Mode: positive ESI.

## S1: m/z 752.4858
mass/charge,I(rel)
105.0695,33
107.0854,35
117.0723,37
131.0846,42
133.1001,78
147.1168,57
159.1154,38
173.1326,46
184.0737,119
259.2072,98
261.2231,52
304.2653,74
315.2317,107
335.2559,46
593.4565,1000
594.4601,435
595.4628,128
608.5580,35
Ion formula probably C41H71NO9P+. (p = 0.74). Observed at 517 s.
Fragment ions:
- m/z 131.0846 C10H11+
- m/z 147.1168 C11H15+
- m/z 173.1326 C13H17+
- m/z 184.0737 C5H15NO4P+
- m/z 315.2317 C21H31O2+

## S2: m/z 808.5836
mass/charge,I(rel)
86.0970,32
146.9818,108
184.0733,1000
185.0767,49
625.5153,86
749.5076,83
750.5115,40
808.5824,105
Ion formula probably C44H84NNaO8P+. Class: Glycerophospholipids. Another ion of the same compound would help confirm this. (p = 0.88). Observed at 531 s.
Fragment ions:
- m/z 146.9818 C2H5NaO4P+
- m/z 749.5076 C41H75NaO8P+
- m/z 808.5824 precursor

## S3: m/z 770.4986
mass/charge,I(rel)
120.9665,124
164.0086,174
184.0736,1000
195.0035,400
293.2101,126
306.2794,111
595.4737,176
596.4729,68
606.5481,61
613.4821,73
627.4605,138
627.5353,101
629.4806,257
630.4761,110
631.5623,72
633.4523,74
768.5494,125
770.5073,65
Ion formula probably C41H73NO10P+. Class: Glycerophospholipids. (p = 0.59). Observed at 537 s.
Fragment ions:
- m/z 184.0736 C5H15NO4P+
- m/z 306.2794 C20H36NO+
- m/z 595.4737 C39H63O4+
- m/z 606.5481 C38H72NO4+
- m/z 630.4761 C39H67O4P+•

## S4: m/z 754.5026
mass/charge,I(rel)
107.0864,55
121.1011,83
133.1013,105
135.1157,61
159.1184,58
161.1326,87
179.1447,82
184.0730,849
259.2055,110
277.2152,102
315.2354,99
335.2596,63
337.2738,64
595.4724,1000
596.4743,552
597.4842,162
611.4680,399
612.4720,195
Likely the lipid PS O-35:5 (C41H72NO9P, [M+H]+). A better scan would help confirm this. (p = 0.71). Observed at 538 s.
Fragment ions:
- m/z 107.0864 C8H11+
- m/z 121.1011 C9H13+
- m/z 133.1013 C10H13+
- m/z 161.1326 C12H17+
- m/z 184.0730 C5H15NO4P+
- m/z 259.2055 C18H27O+
- m/z 337.2738 C21H37O3+
- m/z 595.4724 C39H63O4+
- m/z 611.4680 C39H63O5+

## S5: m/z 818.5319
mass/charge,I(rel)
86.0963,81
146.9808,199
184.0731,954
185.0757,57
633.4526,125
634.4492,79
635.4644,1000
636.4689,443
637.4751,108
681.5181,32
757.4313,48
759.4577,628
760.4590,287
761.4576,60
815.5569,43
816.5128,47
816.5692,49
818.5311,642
Ion formula probably C44H78NNaO9P+. (p = 0.83). Observed at 540 s.
Fragment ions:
- m/z 86.0963 C5H12N+
- m/z 146.9808 C3HNO6+•
- m/z 633.4526 C41H61O5+
- m/z 759.4577 C41H69NaO9P+
- m/z 818.5311 precursor

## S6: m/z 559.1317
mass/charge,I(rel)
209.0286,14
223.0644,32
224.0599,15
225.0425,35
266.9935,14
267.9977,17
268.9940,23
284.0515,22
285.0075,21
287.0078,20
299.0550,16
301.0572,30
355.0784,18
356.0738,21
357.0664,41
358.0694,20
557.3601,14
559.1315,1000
Reads as siloxane background ion. A better scan would help confirm this. (p = 0.93). Observed at 545 s.

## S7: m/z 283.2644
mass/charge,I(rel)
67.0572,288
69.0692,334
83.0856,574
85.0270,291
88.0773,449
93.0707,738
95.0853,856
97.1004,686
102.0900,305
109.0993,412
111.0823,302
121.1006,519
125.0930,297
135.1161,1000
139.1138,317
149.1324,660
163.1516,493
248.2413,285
C18H35O2+; most likely C18H34O2 as [M+H]+. No structure assigned. A better scan would help confirm this. (p = 0.76). Observed at 547 s.
Fragment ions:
- m/z 69.0692 C5H9+
- m/z 83.0856 C6H11+
- m/z 93.0707 C7H9+
- m/z 95.0853 C7H11+
- m/z 97.1004 C7H13+
- m/z 121.1006 C9H13+
- m/z 135.1161 C10H15+
- m/z 149.1324 C11H17+

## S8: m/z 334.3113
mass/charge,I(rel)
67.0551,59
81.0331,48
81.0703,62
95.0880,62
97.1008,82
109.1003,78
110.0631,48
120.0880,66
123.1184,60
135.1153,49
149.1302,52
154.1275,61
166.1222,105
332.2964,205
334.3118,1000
Ion formula C22H40NO+; adduct and structure open. Observed at 552 s.

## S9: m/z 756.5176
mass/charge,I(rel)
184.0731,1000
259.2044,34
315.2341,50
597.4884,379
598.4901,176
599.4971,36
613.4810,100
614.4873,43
Ion formula probably C41H75NO9P+. (p = 0.65). Observed at 558 s.
Fragment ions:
- m/z 184.0731 C5H15NO4P+
- m/z 597.4884 C39H65O4+

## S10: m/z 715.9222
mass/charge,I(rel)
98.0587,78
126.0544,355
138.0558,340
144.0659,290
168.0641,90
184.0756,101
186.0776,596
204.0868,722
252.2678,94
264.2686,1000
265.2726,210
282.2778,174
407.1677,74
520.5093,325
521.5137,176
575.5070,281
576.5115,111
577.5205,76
Fragments with one fitting formula: 144.0659 C6H10NO3+. Observed at 559 s.

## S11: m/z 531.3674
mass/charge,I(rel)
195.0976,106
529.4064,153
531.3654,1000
Ion formula probably C30H52NaO6+. A better scan would help confirm this. Observed at 564 s.

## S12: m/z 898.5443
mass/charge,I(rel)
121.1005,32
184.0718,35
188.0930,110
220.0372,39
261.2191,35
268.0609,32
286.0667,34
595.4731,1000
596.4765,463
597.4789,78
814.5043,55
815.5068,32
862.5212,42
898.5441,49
Likely the lipid PI 38:7 (C47H77O13P, [M+NH4]+). (p = 0.81). Observed at 568 s.
Fragment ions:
- m/z 595.4731 C39H63O4+
- m/z 814.5043 C46H73NO9P+
- m/z 862.5212 C47H77NO11P+
- m/z 898.5441 precursor

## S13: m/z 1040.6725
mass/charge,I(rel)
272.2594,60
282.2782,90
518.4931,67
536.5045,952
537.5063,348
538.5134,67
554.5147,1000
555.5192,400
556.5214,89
Ion formula probably C52H98NO19+. Much of the strong signal is not assigned to this ion. Observed at 570 s.

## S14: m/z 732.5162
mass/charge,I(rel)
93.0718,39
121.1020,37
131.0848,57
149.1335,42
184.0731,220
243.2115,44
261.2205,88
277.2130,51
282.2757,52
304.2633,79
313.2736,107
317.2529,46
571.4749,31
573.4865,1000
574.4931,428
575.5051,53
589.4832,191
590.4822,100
Ion formula probably C39H75NO9P+. (p = 0.61). Observed at 575 s.
Fragment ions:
- m/z 131.0848 C10H11+
- m/z 149.1335 C11H17+
- m/z 184.0731 C5H15NO4P+
- m/z 243.2115 C18H27+
- m/z 261.2205 C18H29O+
- m/z 304.2633 C20H34NO+
- m/z 313.2736 C19H37O3+
- m/z 573.4865 C37H65O4+
- m/z 575.5051 C37H67O4+
- m/z 589.4832 C37H65O5+
- m/z 590.4822 C37H67O3P+•

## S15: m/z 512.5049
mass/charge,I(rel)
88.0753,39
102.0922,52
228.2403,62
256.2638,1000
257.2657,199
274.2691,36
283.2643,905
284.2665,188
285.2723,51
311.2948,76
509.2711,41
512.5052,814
Ion formula C32H66NO3+; adduct and structure open. Observed at 576 s.

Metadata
Source given for the study: food metagenome
Instrument: maXis
Study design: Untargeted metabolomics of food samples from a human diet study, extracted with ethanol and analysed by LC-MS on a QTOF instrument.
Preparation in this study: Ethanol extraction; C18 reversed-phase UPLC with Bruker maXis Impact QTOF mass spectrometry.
Extract: ethanol
Method: C18 RP-UPLC, Bruker maXis Impact QTOF
Material: food
Study: ONR - Human Diet - QTOF
